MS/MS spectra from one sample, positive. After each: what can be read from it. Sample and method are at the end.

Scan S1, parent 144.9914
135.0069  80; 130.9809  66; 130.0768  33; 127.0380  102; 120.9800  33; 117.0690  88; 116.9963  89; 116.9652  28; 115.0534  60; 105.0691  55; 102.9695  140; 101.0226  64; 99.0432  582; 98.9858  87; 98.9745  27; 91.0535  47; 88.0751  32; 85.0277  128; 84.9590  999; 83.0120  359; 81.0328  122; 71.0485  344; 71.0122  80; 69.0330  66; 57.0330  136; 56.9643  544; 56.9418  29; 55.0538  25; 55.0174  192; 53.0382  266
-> Low-mass fragments fit 83.0120 C4H3O2+, 71.0122 C3H3O2+. It comes off at 1.9 min.

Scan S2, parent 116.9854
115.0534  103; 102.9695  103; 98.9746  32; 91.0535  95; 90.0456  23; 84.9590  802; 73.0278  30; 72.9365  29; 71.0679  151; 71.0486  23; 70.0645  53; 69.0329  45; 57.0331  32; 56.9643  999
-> Likely inorganic or metal-containing ion. It comes off at 1.9 min.

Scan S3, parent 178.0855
178.0857  999 "C10H12NO2+ precursor"; 168.0651  13; 163.0990  14; 162.0908  13; 160.0750  53 "C10H10NO+ (H2O lost)"; 151.9765  17; 150.0909  19 "C9H12NO+ (CO lost)"; 150.0536  12 "C8H8NO2+ (C2H4 lost)"; 150.0303  50; 150.0163  14; 133.0880  227; 132.0801  44 "C9H10N+ (CH2O2 lost)"; 132.0440  13 "C8H6NO+ (C2H6O lost)"; 132.0195  171; 131.0183  16; 122.0592  15 "C7H8NO+ (C3H4O lost)"; 122.0354  14; 117.0560  11; 114.0087  19; 108.0443  13 "C6H6NO+ (C4H6O lost)"; 107.9500  17; 106.0036  47; 105.0689  11 "C8H9+ (C2H3NO2 lost)"; 105.0023  14; 104.0243  28 "C7H4O+•"; 91.0537  20 "C7H7+ (C3H5NO2 lost)"; 90.9473  19; 89.9394  20; 87.9931  31; 80.0493  15 "C5H6N+ (C5H6O2 lost)"; 79.0536  16 "C6H7+ (C4H5NO2 lost)"; 72.9364  24; 69.9823  30; 59.9608  12; 56.9644  57; 55.9339  24
-> C10H12NO2+; most likely C10H11NO2 as [M+H]+. No structure assigned. It comes off at 1.9 min.
Chance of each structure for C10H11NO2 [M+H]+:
- 2-(6,7-dihydro-5H-cyclopenta[b]pyridin-3-yl)acetic acid, O=C(O)Cc1cnc2c(c1)CCC2: 24%
- 2-(6-cyclopropyl-3-pyridinyl)acetic acid, O=C(O)Cc1ccc(C2CC2)nc1: 6%
- something else: 70%

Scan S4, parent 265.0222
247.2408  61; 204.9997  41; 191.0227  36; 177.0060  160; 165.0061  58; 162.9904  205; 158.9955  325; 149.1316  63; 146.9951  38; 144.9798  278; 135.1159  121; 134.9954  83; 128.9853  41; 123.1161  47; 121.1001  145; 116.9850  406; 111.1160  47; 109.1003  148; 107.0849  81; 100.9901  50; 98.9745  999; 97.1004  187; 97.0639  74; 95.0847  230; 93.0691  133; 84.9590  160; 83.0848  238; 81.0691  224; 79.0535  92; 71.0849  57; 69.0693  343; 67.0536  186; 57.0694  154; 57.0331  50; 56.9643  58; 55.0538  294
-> Probably not a sample metabolite as such: calcium adduct ion, CaC7H13O8+. A better scan would help confirm this. It comes off at 1.9 min.

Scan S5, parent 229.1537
229.1537  999 "C11H21N2O3+ precursor"; 170.0801  25 "C8H12NO3+ (C3H9N lost)"; 142.0853  494 "C7H12NO2+ (C4H9NO lost)"; 126.0904  11; 124.0748  49 "C7H10NO+ (C4H11NO2 lost)"; 116.0697  15; 114.0904  22 "C6H12NO+ (C5H9NO2 lost)"; 114.0541  59 "C5H8NO2+ (C6H13NO lost)"; 98.0592  13; 96.0799  15; 70.0645  455 "C4H8N+ pyrrolinium (proline/pyrrolidine immonium)"; 68.0489  12; 60.0802  120 "C3H10N+ protonated trimethylamine"; 59.0724  25; 58.0646  87 "C3H8N+ (C8H13NO3 lost)"
-> [M]+ of C11H21N2O3, probably Tmap, CC(C(=O)N1CCCC1C(=O)[O-])[N+](C)(C)C. Class: Carboxylic acids and derivatives. It comes off at 1.9 min.
Chance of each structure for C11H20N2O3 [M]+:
- Tmap, CC(C(=O)N1CCCC1C(=O)[O-])[N+](C)(C)C: 70%
- something else: 30%

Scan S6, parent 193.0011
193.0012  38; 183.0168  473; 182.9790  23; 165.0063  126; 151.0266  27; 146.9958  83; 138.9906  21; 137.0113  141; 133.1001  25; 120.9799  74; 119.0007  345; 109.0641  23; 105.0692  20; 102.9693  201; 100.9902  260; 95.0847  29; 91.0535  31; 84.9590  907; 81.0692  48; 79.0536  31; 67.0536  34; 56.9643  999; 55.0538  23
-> Probably not a sample metabolite as such: calcium adduct ion, CaC4H9O6+. It comes off at 1.9 min.

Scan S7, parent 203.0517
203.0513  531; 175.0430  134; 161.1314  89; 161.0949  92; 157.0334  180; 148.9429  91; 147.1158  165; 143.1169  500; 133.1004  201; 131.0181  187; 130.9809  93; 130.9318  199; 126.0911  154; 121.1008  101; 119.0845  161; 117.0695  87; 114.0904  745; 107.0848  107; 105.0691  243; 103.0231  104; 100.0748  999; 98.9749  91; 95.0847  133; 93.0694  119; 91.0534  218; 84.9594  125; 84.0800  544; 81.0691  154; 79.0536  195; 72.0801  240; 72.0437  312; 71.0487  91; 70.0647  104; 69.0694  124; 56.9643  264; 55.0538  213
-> Low-mass fragments fit 117.0695 C9H9+, 105.0691 C8H9+, 91.0534 C7H7+, 79.0536 C6H7+, 72.0437 C3H6NO+, 71.0487 C4H7O+. Possible markers: 91.0534 (benzyl or tropylium). It comes off at 1.9 min.

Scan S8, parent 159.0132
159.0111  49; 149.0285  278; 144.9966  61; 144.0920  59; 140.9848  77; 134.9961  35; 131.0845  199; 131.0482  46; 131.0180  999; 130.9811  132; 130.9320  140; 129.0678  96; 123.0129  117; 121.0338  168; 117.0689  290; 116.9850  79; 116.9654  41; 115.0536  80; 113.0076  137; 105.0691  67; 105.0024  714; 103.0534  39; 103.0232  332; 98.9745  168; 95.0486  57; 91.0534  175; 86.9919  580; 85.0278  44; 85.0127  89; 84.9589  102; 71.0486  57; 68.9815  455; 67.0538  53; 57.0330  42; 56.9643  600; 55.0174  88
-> Probably not a sample metabolite as such: magnesium adduct ion, MgC4H7O5+. It comes off at 1.9 min.

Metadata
Organism: Homo sapiens
Instrument: Orbitrap Fusion Lumos
Extract: cold ethanol protein precipitation
Material: plasma (NIST RM 8231 suite)
Group: suite 3 material B
Method: C18 HSS T3, positive mode
Title: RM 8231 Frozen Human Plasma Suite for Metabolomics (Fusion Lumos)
